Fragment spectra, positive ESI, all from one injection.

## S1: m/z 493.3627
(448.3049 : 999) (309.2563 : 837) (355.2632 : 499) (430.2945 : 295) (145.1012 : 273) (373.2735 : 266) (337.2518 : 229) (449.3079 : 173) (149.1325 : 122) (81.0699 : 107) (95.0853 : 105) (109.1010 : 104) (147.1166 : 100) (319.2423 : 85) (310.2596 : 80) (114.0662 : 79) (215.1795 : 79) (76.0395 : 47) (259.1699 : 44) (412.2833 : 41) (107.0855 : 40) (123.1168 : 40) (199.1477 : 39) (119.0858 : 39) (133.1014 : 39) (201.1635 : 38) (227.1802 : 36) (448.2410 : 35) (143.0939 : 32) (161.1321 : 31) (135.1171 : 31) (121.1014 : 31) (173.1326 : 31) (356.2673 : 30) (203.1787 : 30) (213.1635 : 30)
Ion C28H49N2O5+, likely [M+NH4]+ of C28H45NO5; structure open. Confidence 0.79. It comes off at 4.8 min.
Annotated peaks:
- 76.0395: C2H6NO2+
- 81.0699: C6H9+
- 95.0853: C7H11+
- 107.0855: C8H11+
- 109.1010: C8H13+
- 145.1012: C11H13+
- 147.1166: C11H15+
- 149.1325: C11H17+
- 215.1795: C16H23+
- 259.1699: C17H23O2+
- 373.2735: C24H37O3+ loss of C4H12N2O2
- 412.2833: C26H38NO3+ loss of C2H11NO2
- 430.2945: C26H40NO4+ loss of C2H9NO
- 448.3049: C26H42NO5+ loss of C2H7N

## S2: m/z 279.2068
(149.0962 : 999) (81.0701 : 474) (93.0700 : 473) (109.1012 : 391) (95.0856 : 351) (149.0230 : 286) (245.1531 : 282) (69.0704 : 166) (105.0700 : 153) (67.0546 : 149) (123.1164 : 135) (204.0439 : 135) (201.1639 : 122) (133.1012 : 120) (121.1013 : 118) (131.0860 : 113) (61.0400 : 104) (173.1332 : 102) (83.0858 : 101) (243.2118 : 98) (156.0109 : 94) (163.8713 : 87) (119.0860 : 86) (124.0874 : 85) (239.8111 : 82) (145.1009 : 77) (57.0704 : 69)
Ion formula probably C16H27N2O2+. Confidence 0.59. It comes off at 4.9 min.
Annotated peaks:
- 57.0704: C4H9+
- 67.0546: C5H7+
- 69.0704: C5H9+
- 81.0701: C6H9+ loss of C10H18N2O2
- 83.0858: C6H11+ loss of C10H16N2O2
- 93.0700: C7H9+ loss of C9H18N2O2
- 95.0856: C7H11+ loss of C9H16N2O2
- 105.0700: C8H9+ loss of C8H18N2O2
- 109.1012: C8H13+ loss of C8H14N2O2
- 119.0860: C9H11+ loss of C7H16N2O2
- 121.1013: C9H13+ loss of C7H14N2O2
- 123.1164: C9H15+ loss of C7H12N2O2
- 131.0860: C10H11+ loss of C6H16N2O2
- 133.1012: C10H13+ loss of C6H14N2O2
- 145.1009: C11H13+ loss of C5H14N2O2
- 149.0962: C10H13O+ loss of C6H14N2O
- 173.1332: C13H17+ loss of C3H10N2O2
- 201.1639: C15H21+ loss of CH6N2O2

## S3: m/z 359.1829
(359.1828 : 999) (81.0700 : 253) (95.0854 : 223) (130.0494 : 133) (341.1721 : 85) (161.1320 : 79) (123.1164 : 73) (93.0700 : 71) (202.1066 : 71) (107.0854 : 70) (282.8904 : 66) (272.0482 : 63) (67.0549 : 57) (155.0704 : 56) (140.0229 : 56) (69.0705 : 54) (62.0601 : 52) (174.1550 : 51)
Ion C19H28NaO5+, likely [M+Na]+ of C19H28O5; structure open. A better scan would help confirm this. Confidence 0.70. It comes off at 4.9 min.
Annotated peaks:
- 67.0549: C5H7+
- 69.0705: C5H9+
- 81.0700: C6H9+
- 93.0700: C7H9+
- 95.0854: C7H11+
- 107.0854: C8H11+
- 123.1164: C9H15+
- 140.0229: C8H5NaO+•
- 155.0704: C8H11O3+
- 161.1320: C12H17+ loss of C7H11NaO5
- 341.1721: C19H26NaO4+ loss of H2O
- 359.1828: C19H28NaO5+ (precursor)

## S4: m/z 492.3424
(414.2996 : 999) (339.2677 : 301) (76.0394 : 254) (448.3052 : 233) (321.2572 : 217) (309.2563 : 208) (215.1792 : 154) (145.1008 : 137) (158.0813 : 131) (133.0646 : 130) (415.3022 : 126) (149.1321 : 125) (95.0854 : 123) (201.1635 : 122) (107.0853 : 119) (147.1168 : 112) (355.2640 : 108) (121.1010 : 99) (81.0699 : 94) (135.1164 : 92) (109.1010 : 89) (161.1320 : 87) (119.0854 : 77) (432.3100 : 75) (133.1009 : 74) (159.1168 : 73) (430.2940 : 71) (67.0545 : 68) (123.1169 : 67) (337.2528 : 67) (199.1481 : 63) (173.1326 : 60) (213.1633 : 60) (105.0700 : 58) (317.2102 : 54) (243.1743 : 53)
Ion C27H46N3O5+, likely [M+H]+ of C27H45N3O5; structure open. A better scan would help confirm this. Confidence 0.77. It comes off at 4.8 min.
Structure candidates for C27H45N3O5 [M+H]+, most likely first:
- CC(CCC(=O)NCC(=O)O)C1CCC2C3C(O)CC4CC(NC(N)=O)CCC4(C)C3CCC12C (in silico) (11%)
- something else (89%)
Annotated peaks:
- 67.0545: C5H7+
- 76.0394: C2H6NO2+
- 81.0699: C6H9+
- 95.0854: C7H11+
- 105.0700: C8H9+
- 107.0853: C8H11+
- 109.1010: C8H13+
- 119.0854: C9H11+
- 121.1010: C9H13+
- 123.1169: C9H15+
- 133.0646: C9H9O+
- 133.1009: C10H13+
- 135.1164: C10H15+
- 145.1008: C11H13+
- 147.1168: C11H15+
- 149.1321: C11H17+
- 158.0813: C7H12NO3+
- 159.1168: C12H15+
- 161.1320: C12H17+
- 173.1326: C13H17+
- 199.1481: C15H19+
- 201.1635: C15H21+
- 213.1633: C16H21+
- 215.1792: C16H23+
- 243.1743: C17H23O+
- 309.2563: C23H33+ loss of C4H13N3O5
- 317.2102: C20H29O3+ loss of C7H17N3O2
- 321.2572: C24H33+ loss of C3H13N3O5
- 337.2528: C24H33O+ loss of C3H13N3O4
- 339.2677: C24H35O+ loss of C3H11N3O4
- 355.2640: C24H35O2+ loss of C3H11N3O3
- 414.2996: C26H40NO3+ loss of CH6N2O2
- 430.2940: C26H40NO4+ loss of CH6N2O
- 432.3100: C26H42NO4+ loss of CH4N2O
- 448.3052: C26H42NO5+ loss of CH4N2

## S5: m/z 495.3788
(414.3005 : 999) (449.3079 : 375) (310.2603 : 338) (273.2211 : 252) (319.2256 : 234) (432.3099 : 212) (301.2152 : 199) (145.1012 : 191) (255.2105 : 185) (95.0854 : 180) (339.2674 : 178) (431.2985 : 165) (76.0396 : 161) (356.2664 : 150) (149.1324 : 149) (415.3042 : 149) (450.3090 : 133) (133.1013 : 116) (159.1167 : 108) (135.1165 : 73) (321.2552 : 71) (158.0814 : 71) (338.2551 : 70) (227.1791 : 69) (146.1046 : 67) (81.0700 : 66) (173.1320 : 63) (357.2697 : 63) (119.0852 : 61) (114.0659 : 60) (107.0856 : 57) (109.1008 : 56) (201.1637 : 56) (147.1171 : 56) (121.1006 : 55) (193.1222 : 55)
Ion formula probably C28H51N2O5+. A better scan would help confirm this. Confidence 0.73. It comes off at 4.8 min.
Annotated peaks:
- 76.0396: C2H6NO2+
- 81.0700: C6H9+
- 95.0854: C7H11+
- 107.0856: C8H11+
- 109.1008: C8H13+
- 119.0852: C9H11+
- 121.1006: C9H13+
- 133.1013: C10H13+
- 135.1165: C10H15+
- 145.1012: C11H13+
- 147.1171: C11H15+
- 149.1324: C11H17+
- 158.0814: C7H12NO3+
- 159.1167: C12H15+
- 173.1320: C13H17+
- 193.1222: C12H17O2+
- 201.1637: C15H21+
- 227.1791: C17H23+
- 255.2105: C19H27+
- 273.2211: C19H29O+
- 319.2256: C20H31O3+ loss of C8H20N2O2
- 414.3005: C26H40NO3+ loss of C2H11NO2
- 432.3099: C26H42NO4+ loss of C2H9NO

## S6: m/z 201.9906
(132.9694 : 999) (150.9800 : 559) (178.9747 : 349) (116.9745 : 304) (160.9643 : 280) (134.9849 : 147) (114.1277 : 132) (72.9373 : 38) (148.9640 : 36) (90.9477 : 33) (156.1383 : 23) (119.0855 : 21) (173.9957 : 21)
Reads as inorganic or metal-containing ion. Confidence 0.80. It comes off at 4.9 min.

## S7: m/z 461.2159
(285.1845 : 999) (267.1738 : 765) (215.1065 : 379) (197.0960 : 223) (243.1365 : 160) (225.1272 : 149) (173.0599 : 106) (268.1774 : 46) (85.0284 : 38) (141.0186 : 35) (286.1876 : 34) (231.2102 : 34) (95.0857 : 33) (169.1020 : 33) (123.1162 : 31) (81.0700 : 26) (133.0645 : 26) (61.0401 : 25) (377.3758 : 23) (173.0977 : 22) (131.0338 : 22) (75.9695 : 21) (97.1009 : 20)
Ion C25H33O8+, likely [M+H]+ of C25H32O8; structure open. Confidence 0.87. It comes off at 4.9 min.
Annotated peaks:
- 173.0599: C11H9O2+
- 197.0960: C14H13O+
- 215.1065: C14H15O2+
- 225.1272: C16H17O+
- 267.1738: C19H23O+ loss of C6H10O7
- 285.1845: C19H25O2+ loss of C6H8O6

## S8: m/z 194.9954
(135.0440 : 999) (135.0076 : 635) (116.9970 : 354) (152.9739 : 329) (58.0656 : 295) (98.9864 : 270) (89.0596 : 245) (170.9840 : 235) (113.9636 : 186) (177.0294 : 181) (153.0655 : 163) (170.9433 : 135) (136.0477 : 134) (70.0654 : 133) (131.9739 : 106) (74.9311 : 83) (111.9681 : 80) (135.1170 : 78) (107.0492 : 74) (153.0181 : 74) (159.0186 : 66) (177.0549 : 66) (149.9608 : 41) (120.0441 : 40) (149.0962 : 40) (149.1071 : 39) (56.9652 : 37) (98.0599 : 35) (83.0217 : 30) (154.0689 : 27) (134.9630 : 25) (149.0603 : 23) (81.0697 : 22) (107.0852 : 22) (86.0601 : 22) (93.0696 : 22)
Reads as calcium adduct ion (CaC2H8N4O2Cl+). Confidence 0.63. It comes off at 4.9 min.

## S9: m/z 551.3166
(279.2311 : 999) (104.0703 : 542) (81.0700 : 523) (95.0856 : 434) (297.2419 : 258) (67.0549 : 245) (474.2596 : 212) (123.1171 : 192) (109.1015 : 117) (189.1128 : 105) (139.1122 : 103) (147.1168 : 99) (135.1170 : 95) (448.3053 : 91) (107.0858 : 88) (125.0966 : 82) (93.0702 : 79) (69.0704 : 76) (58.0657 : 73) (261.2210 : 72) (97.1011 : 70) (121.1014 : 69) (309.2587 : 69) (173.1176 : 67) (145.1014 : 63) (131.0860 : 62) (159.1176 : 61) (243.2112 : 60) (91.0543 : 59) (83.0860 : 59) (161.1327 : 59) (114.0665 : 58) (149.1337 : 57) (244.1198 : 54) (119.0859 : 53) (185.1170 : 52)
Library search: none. Candidate ion formulas, none certain: C25H47N2O11+, score 0.46. Fragments with one fitting formula: 173.1176 C9H17O3+, 161.1327 C12H17+, 147.1168 C11H15+, 145.1014 C11H13+, 139.1122 C9H15O+, 135.1170 C10H15+, 131.0860 C10H11+, 125.0966 C8H13O+, 123.1171 C9H15+, 121.1014 C9H13+, 119.0859 C9H11+, 109.1015 C8H13+, 107.0858 C8H11+, 104.0703 C4H10NO2+, 97.1011 C7H13+, 95.0856 C7H11+, 93.0702 C7H9+, 91.0543 C7H7+, 83.0860 C6H11+, 81.0700 C6H9+, 69.0704 C5H9+, 58.0657 C3H8N+. It comes off at 4.8 min.

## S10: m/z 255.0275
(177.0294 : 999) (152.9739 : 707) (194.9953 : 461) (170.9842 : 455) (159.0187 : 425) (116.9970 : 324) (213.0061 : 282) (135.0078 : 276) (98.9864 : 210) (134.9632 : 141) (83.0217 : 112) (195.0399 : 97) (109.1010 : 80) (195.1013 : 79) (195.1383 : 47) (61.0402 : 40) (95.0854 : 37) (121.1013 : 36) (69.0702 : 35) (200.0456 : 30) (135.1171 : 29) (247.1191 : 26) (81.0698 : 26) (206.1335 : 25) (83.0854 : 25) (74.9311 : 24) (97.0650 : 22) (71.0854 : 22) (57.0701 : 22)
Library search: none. Candidate ion formulas, none certain: C9H8ClN4O3+, score 0.19. It comes off at 4.8 min.

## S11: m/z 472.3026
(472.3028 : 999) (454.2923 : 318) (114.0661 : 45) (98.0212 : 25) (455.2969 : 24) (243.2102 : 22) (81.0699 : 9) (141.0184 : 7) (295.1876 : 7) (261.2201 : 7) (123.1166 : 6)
Likely Glycoursodeoxycholic acid, CC(CCC(=O)NCC(=O)O)C1CCC2C3C(O)CC4CC(O)CCC4(C)C3CCC12C or a close isomer (C26H43NO5, [M+Na]+). Confidence 0.79. It comes off at 4.8 min.
Structure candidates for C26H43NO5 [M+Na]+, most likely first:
- Glycoursodeoxycholic acid, CC(CCC(=O)NCC(=O)O)C1CCC2C3C(O)CC4CC(O)CCC4(C)C3CCC12C (22%)
- Glycohyodeoxycholic acid, CC(CCC(=O)NCC(=O)O)C1CCC2C3CC(O)C4CC(O)CCC4(C)C3CCC12C (7%)
- glycodeoxycholic acid, CC(CCC(=O)NCC(=O)O)C1CCC2C3CCC4CC(O)CCC4(C)C3CC(O)C12C (6%)
- something else (65%)
Annotated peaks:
- 98.0212: C2H5NNaO2+
- 243.2102: C18H27+
- 454.2923: C26H41NNaO4+ loss of H2O
- 472.3028: C26H43NNaO5+ (precursor)

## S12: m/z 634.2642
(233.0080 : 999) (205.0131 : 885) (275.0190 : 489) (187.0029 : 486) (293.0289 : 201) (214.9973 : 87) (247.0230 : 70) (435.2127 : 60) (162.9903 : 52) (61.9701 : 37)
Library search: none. Candidate ion formulas, none certain: C30H45NNaO10S+, score 0.43. It comes off at 4.8 min.

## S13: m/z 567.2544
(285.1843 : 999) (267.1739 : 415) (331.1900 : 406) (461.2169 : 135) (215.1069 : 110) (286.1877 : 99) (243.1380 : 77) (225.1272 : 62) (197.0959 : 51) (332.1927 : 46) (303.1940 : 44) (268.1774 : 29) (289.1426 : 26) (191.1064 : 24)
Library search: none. Candidate ion formulas, none certain: C27H39N2O11+, score 0.33. It comes off at 4.9 min.

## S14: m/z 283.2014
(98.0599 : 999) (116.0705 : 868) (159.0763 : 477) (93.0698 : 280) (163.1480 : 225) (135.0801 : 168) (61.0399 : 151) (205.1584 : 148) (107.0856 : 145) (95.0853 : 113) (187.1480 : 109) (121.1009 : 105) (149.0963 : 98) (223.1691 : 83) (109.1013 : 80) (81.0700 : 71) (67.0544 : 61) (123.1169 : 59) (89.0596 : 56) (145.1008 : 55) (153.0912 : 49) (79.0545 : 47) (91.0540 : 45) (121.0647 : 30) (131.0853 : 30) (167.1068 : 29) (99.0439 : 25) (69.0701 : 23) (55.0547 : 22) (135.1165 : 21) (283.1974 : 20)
Ion formula probably C15H27N2O3+. The call may need more than this one scan. Confidence 0.54. It comes off at 4.8 min.
Annotated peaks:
- 67.0544: C5H7+
- 79.0545: C6H7+
- 81.0700: C6H9+
- 91.0540: C7H7+ loss of C8H20N2O3
- 93.0698: C7H9+ loss of C8H18N2O3
- 95.0853: C7H11+ loss of C8H16N2O3
- 98.0599: C5H8NO+ loss of C10H19NO2
- 107.0856: C8H11+ loss of C7H16N2O3
- 109.1013: C8H13+ loss of C7H14N2O3
- 116.0705: C5H10NO2+ loss of C10H17NO
- 121.1009: C9H13+ loss of C6H14N2O3
- 123.1169: C9H15+ loss of C6H12N2O3
- 135.0801: C9H11O+ loss of C6H16N2O2
- 145.1008: C11H13+ loss of C4H14N2O3
- 149.0963: C10H13O+ loss of C5H14N2O2
- 153.0912: C9H13O2+ loss of C6H14N2O
- 159.0763: C6H11N2O3+ loss of C9H16
- 163.1480: C12H19+ loss of C3H8N2O3
- 187.1480: C14H19+ loss of CH8N2O3
- 205.1584: C14H21O+ loss of CH6N2O2
- 223.1691: C14H23O2+ loss of CH4N2O

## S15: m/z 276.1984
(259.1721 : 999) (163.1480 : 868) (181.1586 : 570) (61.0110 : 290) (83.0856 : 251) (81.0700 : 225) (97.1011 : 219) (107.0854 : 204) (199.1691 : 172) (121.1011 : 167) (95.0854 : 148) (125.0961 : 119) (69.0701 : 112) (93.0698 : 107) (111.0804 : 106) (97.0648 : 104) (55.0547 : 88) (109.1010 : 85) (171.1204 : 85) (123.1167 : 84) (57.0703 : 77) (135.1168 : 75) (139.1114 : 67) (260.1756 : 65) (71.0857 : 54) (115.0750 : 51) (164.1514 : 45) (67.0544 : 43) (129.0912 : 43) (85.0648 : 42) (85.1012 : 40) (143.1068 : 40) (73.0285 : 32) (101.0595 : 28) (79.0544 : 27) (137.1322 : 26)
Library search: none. Candidate ion formulas, none certain: C14H30NO2S+, score 0.81. If right, neutral C14H29NO2S, [M+H]+. If C14H30NO2S+: main product ions: 259.1721 C14H27O2S+, 199.1691 C12H23O2+, 181.1586 C12H21O+, 171.1204 C10H19S+, 163.1480 C12H19+, 143.1068 C8H15O2+, 139.1114 C9H15O+, 135.1168 C10H15+, 129.0912 C7H13O2+, 125.0961 C8H13O+, 123.1167 C9H15+, 121.1011 C9H13+, 115.0750 C6H11O2+, 111.0804 C7H11O+, 109.1010 C8H13+, 107.0854 C8H11+, 97.1011 C7H13+, 97.0648 C6H9O+, 95.0854 C7H11+, 93.0698 C7H9+, 85.1012 C6H13+, 85.0648 C5H9O+, 83.0856 C6H11+, 81.0700 C6H9+, 71.0857 C5H11+, 69.0701 C5H9+, 67.0544 C5H7+, 61.0110 C2H5S+, 57.0703 C4H9+, 55.0547 C4H7+. Precursor loses NH3 to 259.1721. It comes off at 4.8 min.

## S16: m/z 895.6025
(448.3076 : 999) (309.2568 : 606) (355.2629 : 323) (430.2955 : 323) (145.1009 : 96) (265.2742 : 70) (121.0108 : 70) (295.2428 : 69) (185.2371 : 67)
Ion formula probably C52H83N2O10+. Confidence 0.89. It comes off at 4.8 min.
Annotated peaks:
- 145.1009: C11H13+
- 295.2428: C22H31+
- 309.2568: C23H33+
- 355.2629: C24H35O2+
- 430.2955: C26H40NO4+
- 448.3076: C29H40N2O2+•

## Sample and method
Organism or sample type: Homo sapiens
MS platform: Q Exactive
Material: urine
Method: C18 RP-UHPLC, positive mode, Q Exactive
Study: IIN - Seed Urine Data
